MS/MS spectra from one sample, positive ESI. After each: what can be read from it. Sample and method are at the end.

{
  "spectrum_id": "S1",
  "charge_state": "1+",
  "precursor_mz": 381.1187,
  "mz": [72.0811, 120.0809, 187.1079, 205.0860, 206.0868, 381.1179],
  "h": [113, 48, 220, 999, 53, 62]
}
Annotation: Ion formula probably C18H21O9+. This scan alone may not settle the call. It comes off at 2.3 min.
Peaks: 381.1179 precursor; 205.0860 C12H13O3+

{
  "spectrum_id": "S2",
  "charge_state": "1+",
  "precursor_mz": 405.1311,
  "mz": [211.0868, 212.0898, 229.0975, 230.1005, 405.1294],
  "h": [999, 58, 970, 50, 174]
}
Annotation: Ranked ion formulas (unconfirmed): C19H21N2O8+ 0.16. It comes off at 1.7 min.

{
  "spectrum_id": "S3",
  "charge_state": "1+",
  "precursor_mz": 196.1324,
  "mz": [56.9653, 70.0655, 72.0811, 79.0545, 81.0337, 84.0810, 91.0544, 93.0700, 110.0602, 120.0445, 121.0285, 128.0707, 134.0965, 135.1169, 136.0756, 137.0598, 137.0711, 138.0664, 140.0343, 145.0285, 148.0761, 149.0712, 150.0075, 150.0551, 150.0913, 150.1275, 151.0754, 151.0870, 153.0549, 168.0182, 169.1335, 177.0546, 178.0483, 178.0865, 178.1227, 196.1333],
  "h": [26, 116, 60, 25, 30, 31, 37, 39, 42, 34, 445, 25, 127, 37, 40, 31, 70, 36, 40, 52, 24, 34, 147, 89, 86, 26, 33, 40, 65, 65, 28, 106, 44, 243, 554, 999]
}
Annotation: The ion is C11H18NO2+. It comes off at 1.6 min.

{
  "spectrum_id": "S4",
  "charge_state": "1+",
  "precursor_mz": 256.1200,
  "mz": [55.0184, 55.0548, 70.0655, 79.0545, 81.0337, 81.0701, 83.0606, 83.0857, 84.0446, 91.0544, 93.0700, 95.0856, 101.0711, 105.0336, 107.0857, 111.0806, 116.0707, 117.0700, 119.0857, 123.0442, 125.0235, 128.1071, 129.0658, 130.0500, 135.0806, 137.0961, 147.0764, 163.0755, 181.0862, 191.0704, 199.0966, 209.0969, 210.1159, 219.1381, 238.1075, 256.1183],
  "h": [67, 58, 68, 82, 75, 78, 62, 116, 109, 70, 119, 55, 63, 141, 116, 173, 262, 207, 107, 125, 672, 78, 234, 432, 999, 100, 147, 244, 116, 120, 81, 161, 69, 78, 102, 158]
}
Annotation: Ion formula probably C12H18NO5+. It comes off at 2.3 min.
Peaks: 256.1183 precursor; 238.1075 C12H16NO4+ (H2O lost); 199.0966 C10H15O4+ (C2H3NO lost); 191.0704 C11H11O3+ (CH7NO2 lost); 181.0862 C10H13O3+ (C2H5NO2 lost); 163.0755 C10H11O2+ (C2H7NO3 lost); 137.0961 C9H13O+; 135.0806 C9H11O+; 130.0500 C5H8NO3+; 128.1071 C7H14NO+; 125.0235 C6H5O3+; 123.0442 C7H7O2+; 119.0857 C9H11+; 117.0700 C9H9+; 116.0707 C5H10NO2+; 111.0806 C7H11O+; 107.0857 C8H11+; 105.0336 C7H5O+; 95.0856 C7H11+; 93.0700 C7H9+; 91.0544 C7H7+; 84.0446 C4H6NO+; 83.0857 C6H11+; 81.0701 C6H9+; 81.0337 C5H5O+; 79.0545 C6H7+; 70.0655 C4H8N+; 55.0548 C4H7+; 55.0184 C3H3O+

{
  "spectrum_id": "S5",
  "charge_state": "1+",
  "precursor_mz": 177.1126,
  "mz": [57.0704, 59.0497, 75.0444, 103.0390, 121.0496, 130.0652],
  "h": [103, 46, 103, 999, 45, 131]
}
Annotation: [M+H]+ of C8H16O4, probably (2-butoxyethoxy)acetic acid, CCCCOCCOCC(=O)O. Likely class: Carboxylic acids and derivatives. It comes off at 2.7 min.
Chance of each structure for C8H16O4 [M+H]+: 0.70 (2-butoxyethoxy)acetic acid, CCCCOCCOCC(=O)O; 0.30 none of these
Peaks: 121.0496 C4H9O4+ (*OCCOCC(=O)O); 103.0390 C4H7O3+ (*CCOCC(=O)O); 75.0444 C3H7O2+; 59.0497 C3H7O+; 57.0704 C4H9+ (*CCCC)

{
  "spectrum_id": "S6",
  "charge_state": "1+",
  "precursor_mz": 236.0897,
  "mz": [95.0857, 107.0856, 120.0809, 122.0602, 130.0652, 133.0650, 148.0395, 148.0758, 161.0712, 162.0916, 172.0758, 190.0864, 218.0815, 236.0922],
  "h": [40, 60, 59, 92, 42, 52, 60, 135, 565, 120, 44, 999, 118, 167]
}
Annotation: Small ions: 122.0602 C7H8NO+, 120.0809 C8H10N+, 107.0856 C8H11+. It comes off at 2.2 min.

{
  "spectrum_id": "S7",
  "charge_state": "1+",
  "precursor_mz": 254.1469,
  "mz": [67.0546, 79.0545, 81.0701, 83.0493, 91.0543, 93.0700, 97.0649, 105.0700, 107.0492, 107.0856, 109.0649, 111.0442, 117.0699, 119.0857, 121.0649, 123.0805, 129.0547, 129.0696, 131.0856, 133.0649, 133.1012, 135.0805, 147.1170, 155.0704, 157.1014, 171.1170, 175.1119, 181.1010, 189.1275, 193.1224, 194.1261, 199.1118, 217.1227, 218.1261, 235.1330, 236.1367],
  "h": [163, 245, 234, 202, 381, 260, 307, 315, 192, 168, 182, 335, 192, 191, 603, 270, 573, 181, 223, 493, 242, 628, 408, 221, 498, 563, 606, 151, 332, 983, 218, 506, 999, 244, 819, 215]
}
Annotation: The ion is C14H21O4+. What was isolated is the M+1 isotope of that ion. It comes off at 2.5 min.

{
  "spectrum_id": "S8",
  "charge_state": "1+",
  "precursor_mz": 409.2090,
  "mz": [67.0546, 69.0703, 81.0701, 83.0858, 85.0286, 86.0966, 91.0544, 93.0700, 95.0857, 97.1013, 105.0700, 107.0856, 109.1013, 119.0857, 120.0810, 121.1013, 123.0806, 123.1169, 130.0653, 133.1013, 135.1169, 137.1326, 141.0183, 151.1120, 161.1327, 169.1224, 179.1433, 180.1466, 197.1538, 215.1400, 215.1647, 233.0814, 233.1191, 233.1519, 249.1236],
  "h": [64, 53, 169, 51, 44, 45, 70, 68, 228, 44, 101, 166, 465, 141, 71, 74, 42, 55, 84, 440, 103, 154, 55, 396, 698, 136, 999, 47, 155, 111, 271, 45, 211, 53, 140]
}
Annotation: Ranked ion formulas (unconfirmed): C19H29N4O6+ 0.09. Small ions: 161.1327 C12H17+, 151.1120 C10H15O+, 137.1326 C10H17+, 135.1169 C10H15+, 133.1013 C10H13+, 130.0653 C9H8N+, 123.1169 C9H15+, 121.1013 C9H13+, 120.0810 C8H10N+, 119.0857 C9H11+, 109.1013 C8H13+, 107.0856 C8H11+, 105.0700 C8H9+, 95.0857 C7H11+, 93.0700 C7H9+, 91.0544 C7H7+, 83.0858 C6H11+, 81.0701 C6H9+, 69.0703 C5H9+, 67.0546 C5H7+. It comes off at 2.7 min.

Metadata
Species: Homo sapiens
Mass spectrometer: Q Exactive
Preparation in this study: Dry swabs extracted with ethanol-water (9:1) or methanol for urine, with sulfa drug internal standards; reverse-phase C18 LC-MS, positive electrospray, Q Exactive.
Extract: methanol
Method: C18 positive ESI, Q Exactive
Clinical group: healthy
Material: urine
Data set: Amerindians UrbanizationGradient
Repository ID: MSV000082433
